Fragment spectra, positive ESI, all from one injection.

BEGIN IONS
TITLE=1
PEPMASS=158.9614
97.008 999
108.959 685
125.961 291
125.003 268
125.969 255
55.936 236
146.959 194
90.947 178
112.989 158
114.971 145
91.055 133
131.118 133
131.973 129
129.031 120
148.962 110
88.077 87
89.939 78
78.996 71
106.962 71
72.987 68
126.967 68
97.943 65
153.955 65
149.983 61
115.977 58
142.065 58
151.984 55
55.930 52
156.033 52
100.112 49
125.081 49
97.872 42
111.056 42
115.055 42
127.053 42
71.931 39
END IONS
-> Likely inorganic or metal-containing ion. Confidence 0.80. Eluted at 448 s.

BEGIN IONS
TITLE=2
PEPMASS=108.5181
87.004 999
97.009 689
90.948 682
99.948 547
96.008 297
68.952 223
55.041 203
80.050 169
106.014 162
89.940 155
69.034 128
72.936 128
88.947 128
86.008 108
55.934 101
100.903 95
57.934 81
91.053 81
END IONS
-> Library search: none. No formula scored well. Eluted at 452 s.

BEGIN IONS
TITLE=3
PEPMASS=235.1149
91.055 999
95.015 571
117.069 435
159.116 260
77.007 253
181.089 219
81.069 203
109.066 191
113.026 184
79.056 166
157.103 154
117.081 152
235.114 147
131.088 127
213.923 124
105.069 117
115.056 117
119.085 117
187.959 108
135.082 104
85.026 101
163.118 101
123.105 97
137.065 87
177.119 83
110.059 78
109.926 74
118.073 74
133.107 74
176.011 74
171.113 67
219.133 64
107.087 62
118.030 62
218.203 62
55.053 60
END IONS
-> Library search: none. No formula scored well. Low-mass fragments fit 159.116 C12H15+, 119.085 C9H11+, 91.055 C7H7+, 81.069 C6H9+. Eluted at 452 s.

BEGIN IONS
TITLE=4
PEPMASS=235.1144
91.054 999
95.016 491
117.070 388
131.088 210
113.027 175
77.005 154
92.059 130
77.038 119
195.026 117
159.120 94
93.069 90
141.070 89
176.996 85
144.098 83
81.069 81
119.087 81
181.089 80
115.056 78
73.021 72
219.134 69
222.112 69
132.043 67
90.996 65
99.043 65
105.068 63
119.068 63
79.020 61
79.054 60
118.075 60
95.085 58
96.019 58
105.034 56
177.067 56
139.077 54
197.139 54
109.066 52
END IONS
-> Tentative composition C14H19OS+. Confidence 0.60. Eluted at 455 s.
Annotated peaks: 141.070 C11H9+; 131.088 C7H15S+; 117.070 C9H9+; 105.034 C7H5O+; 95.085 C7H11+; 93.069 C7H9+; 91.054 C7H7+; 79.054 C6H7+; 79.020 C2H7OS+; 77.038 C6H5+; 77.005 C2H5OS+

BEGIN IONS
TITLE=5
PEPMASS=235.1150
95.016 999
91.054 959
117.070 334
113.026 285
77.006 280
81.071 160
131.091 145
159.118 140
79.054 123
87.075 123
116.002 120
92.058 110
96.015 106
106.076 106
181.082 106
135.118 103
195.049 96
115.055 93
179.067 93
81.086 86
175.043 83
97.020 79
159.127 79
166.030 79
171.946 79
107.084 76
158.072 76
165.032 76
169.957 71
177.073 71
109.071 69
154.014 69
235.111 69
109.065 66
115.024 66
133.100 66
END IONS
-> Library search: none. No formula scored well. Low-mass fragments fit 159.118 C12H15+, 117.070 C9H9+, 115.055 C9H7+, 109.065 C7H9O+, 91.054 C7H7+, 79.054 C6H7+. Eluted at 456 s.

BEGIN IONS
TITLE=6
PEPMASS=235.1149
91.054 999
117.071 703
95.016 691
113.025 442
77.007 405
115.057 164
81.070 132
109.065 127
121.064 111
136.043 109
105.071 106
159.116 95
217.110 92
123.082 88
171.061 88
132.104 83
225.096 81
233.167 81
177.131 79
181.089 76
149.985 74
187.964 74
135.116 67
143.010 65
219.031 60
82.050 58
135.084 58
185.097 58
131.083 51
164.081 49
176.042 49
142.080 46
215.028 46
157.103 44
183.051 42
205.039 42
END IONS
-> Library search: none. No formula scored well. Low-mass fragments fit 159.116 C12H15+, 135.116 C10H15+, 109.065 C7H9O+, 91.054 C7H7+, 81.070 C6H9+. Eluted at 457 s.

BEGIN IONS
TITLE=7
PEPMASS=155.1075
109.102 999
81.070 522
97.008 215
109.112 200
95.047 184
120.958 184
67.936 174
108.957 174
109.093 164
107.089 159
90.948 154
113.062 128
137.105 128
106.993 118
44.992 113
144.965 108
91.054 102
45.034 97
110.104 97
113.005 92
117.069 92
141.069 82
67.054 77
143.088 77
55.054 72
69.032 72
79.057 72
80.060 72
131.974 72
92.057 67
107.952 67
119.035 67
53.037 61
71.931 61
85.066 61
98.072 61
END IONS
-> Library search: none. No formula scored well. Precursor loses C3H6 to 113.062, CH2O2 to 109.102. Low-mass fragments fit 109.102 C8H13+, 81.070 C6H9+, 67.054 C5H7+, 55.054 C4H7+, 45.034 C2H5O+. Eluted at 459 s.

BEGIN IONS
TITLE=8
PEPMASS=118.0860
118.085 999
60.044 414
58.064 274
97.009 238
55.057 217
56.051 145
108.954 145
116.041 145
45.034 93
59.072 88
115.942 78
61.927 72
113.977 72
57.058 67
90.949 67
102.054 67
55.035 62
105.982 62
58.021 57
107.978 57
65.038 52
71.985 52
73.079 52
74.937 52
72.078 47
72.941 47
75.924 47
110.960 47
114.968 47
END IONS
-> The ion is C5H12NO2+. Eluted at 465 s.

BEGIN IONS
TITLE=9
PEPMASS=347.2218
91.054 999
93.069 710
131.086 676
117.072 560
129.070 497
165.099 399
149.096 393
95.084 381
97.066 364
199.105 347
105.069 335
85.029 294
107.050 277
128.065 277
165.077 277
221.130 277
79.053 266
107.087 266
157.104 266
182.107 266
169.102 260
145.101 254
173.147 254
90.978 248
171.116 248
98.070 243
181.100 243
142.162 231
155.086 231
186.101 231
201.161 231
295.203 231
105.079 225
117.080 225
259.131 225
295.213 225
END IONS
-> The ion is C21H31O4+. Eluted at 465 s.

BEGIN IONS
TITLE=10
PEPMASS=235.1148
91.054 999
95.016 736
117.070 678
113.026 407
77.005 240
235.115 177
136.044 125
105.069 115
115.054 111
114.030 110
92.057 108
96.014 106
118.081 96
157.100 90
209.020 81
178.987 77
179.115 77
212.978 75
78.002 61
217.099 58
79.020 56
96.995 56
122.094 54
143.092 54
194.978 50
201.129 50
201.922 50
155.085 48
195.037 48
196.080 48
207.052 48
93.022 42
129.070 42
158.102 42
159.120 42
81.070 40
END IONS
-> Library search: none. No formula scored well. Low-mass fragments fit 143.092 C5H11N4O+, 117.070 C9H9+, 115.054 C9H7+, 105.069 C8H9+, 91.054 C7H7+. Eluted at 467 s.

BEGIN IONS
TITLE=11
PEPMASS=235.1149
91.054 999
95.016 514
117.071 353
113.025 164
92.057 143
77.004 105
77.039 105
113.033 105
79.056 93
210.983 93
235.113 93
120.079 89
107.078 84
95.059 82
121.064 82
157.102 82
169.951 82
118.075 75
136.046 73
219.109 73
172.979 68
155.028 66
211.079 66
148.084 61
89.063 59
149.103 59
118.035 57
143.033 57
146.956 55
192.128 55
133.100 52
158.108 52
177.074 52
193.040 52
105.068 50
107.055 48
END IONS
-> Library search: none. No formula scored well. Low-mass fragments fit 133.100 C10H13+, 91.054 C7H7+, 77.039 C6H5+. Eluted at 468 s.

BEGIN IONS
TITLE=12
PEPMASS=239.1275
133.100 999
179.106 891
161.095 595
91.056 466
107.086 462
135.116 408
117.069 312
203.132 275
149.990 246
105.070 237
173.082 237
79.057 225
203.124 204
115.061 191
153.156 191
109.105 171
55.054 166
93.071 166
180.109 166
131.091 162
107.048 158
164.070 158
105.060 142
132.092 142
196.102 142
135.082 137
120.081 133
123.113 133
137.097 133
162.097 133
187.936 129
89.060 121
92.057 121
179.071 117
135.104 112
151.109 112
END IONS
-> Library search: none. No formula scored well. Precursor loses C2H4O2 to 179.106, C5H8O4 to 107.086. Low-mass fragments fit 135.116 C10H15+, 120.081 C8H10N+, 107.086 C8H11+, 105.070 C8H9+, 89.060 C4H9O2+, 55.054 C4H7+. Eluted at 469 s.

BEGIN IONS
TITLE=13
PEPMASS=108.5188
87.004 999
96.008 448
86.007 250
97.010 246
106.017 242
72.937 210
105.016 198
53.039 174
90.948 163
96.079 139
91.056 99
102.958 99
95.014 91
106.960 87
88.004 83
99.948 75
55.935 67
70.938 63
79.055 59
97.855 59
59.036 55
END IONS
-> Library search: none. No formula scored well. Eluted at 472 s.

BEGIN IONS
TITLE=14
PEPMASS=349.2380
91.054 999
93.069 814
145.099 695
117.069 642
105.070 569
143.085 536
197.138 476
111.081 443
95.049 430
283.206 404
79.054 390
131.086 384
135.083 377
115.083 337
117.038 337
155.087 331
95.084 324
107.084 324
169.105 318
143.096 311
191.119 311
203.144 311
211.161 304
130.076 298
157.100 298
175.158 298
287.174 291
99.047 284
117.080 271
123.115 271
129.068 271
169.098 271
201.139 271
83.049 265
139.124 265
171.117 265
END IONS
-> Tentative composition C21H33O4+. Some main peaks are unassigned, so the spectrum may be mixed. Eluted at 473 s.

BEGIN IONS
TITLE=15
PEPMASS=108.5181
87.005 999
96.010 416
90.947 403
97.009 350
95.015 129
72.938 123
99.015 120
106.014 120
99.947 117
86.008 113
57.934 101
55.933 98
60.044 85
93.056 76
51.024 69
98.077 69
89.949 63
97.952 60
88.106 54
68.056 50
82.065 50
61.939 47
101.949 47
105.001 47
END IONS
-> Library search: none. No formula scored well. Eluted at 473 s.

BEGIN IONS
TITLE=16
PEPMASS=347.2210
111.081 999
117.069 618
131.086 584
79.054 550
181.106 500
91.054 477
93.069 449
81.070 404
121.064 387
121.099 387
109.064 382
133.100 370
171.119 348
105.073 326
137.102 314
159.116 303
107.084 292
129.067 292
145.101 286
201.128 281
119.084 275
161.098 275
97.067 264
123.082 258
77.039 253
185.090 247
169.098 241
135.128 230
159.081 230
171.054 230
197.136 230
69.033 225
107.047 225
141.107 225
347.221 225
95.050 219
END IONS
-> The ion is C21H31O4+. Eluted at 474 s.

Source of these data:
Organism or sample type: Dictyotales
MS platform: UHPLC-ESI-MS qTof
Preparation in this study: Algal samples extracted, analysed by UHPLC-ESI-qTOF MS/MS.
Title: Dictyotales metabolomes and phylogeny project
